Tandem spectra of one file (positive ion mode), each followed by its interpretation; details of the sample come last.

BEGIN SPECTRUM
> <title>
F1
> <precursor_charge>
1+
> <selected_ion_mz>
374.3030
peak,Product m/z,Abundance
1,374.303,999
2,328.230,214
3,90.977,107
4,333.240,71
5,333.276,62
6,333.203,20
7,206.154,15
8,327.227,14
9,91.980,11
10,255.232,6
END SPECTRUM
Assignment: Composition C22H41NNaO2+; not identified further. This ion alone may not settle the call. Retention time: 5.6 min.

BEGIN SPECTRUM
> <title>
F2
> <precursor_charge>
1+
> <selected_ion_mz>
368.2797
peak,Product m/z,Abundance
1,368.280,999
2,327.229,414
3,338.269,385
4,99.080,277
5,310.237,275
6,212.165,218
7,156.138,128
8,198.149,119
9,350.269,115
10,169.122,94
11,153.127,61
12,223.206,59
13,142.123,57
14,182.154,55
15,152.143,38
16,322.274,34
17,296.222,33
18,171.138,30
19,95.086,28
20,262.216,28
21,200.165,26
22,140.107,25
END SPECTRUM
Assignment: Composition C21H38NO4+; not identified further. Retention time: 5.6 min.
Peaks: 95.086 C7H11+; 99.080 C6H11O+; 140.107 C8H14NO+; 142.123 C8H16NO+; 152.143 C10H18N+; 153.127 C10H17O+; 156.138 C9H18NO+; 169.122 C10H17O2+; 171.138 C10H19O2+; 182.154 C11H20NO+; 198.149 C11H20NO2+; 200.165 C11H22NO2+; 212.165 C12H22NO2+; 223.206 C15H27O+; 262.216 C17H28NO+; 296.222 C17H30NO3+; 310.237 C18H32NO3+; 322.274 C20H36NO2+; 338.269 C20H36NO3+; 350.269 C21H36NO3+; 368.280 precursor

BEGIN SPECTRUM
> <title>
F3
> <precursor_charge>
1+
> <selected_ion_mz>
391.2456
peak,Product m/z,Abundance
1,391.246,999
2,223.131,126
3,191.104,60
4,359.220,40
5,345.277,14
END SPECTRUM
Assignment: Ion C21H36NaO5+, likely [M+Na]+ of C21H36O5; structure open. Retention time: 5.6 min.
Peaks: 191.104 C10H16NaO2+; 223.131 C11H20NaO3+; 359.220 C20H32NaO4+; 391.246 precursor

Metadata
Sample origin: Methylobacter tundripaludum
Acquired on: Q-Exactive
Preparation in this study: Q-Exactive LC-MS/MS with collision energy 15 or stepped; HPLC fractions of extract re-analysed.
Sample metadata: method: stepped collision energy
Title: Methylobacter Natural Product Discovery
Tags: Natural Products, Mass spectrometry, MS/MS, Discovery
MassIVE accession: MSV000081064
